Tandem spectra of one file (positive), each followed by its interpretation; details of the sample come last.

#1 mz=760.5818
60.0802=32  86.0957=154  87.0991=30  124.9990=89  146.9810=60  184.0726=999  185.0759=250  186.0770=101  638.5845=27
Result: Ion C42H83NO8P+, likely [M+H]+ of C42H82NO8P; structure open. Confidence 0.93. Observed at 931 s.
Annotated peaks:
86.0957 C5H12N+
124.9990 C2H6O4P+
184.0726 C5H15NO4P+

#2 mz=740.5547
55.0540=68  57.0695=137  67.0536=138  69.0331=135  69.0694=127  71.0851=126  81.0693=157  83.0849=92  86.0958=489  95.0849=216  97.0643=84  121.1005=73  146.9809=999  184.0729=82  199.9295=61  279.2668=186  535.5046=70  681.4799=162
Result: Ion C40H80NNaO7P+, likely [M+Na]+ of C40H80NO7P; structure open. Likely class: Glycerophospholipids. Confidence 0.87. Observed at 949 s.
Annotated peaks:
55.0540 C4H7+
57.0695 C4H9+
67.0536 C5H7+
69.0331 C4H5O+
69.0694 C5H9+
71.0851 C5H11+
81.0693 C6H9+
83.0849 C6H11+
86.0958 C5H12N+
95.0849 C7H11+
97.0643 C6H9O+
121.1005 C9H13+
146.9809 C2H5NaO4P+
279.2668 C19H35O+
535.5046 C35H67O3+
681.4799 C37H71NaO7P+ loss of C3H9N

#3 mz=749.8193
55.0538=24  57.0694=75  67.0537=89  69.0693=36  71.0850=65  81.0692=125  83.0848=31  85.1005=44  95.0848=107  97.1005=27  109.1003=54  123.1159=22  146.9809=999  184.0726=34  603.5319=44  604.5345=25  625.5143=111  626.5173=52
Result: Fragments with one fitting formula: 109.1003 C8H13+, 95.0848 C7H11+, 81.0692 C6H9+, 71.0850 C5H11+, 67.0537 C5H7+, 57.0694 C4H9+. Observed at 957 s.

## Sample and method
Organism: Homo sapiens
Mass spectrometer: Orbitrap Fusion Lumos
Preparation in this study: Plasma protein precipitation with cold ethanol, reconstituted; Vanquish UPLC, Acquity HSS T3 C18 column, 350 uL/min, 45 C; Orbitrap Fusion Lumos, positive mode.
Group: suite 3 material C
Extract: cold ethanol protein precipitation
Material: plasma (NIST RM 8231 suite)
Method: C18 HSS T3, positive mode
Title: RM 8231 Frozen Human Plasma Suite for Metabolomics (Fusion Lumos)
